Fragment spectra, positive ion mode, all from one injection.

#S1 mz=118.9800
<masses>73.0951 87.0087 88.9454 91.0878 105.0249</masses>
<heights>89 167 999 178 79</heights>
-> Reads as inorganic or metal-containing ion. A better scan would help confirm this. tR 11.5 min.

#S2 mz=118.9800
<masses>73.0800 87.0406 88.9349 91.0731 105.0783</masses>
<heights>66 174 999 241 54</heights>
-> Reads as inorganic or metal-containing ion. A better scan would help confirm this. tR 11.6 min.

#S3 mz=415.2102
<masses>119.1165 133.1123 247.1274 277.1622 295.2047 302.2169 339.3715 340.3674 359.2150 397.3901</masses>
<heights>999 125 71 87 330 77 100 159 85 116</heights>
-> Tentative composition C24H31O6+. A better scan would help confirm this. Much of the strong signal is not assigned to this ion. tR 11.6 min.

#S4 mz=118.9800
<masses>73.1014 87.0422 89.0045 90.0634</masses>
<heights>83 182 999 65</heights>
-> Reads as inorganic or metal-containing ion. A better scan would help confirm this. tR 11.5 min.

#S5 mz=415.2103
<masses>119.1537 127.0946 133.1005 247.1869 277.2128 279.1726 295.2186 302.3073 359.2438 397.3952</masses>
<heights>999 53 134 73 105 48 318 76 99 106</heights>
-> Tentative composition C24H31O6+. A better scan would help confirm this. Much of the strong signal is not assigned to this ion. tR 11.5 min.

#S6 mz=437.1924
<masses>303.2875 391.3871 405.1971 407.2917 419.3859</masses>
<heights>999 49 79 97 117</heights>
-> Tentative composition C24H30NaO6+. This ion alone may not settle the call. Much of the strong signal is not assigned to this ion. tR 11.5 min.

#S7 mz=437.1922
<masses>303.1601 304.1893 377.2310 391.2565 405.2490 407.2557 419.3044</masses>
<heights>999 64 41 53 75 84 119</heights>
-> Tentative composition C24H30NaO6+. This ion alone may not settle the call. tR 11.6 min.
Assigned peaks: 303.1601: C18H23O4+

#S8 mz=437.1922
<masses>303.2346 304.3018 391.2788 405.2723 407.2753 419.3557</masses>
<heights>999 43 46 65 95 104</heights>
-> Tentative composition C24H30NaO6+. This ion alone may not settle the call. Much of the strong signal is not assigned to this ion. tR 11.5 min.

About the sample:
Sample origin: Homo sapiens
Acquired on: LTQ Orbitrap Velos (Thermo Scientific)
Sample: material: maternal plasma
Project: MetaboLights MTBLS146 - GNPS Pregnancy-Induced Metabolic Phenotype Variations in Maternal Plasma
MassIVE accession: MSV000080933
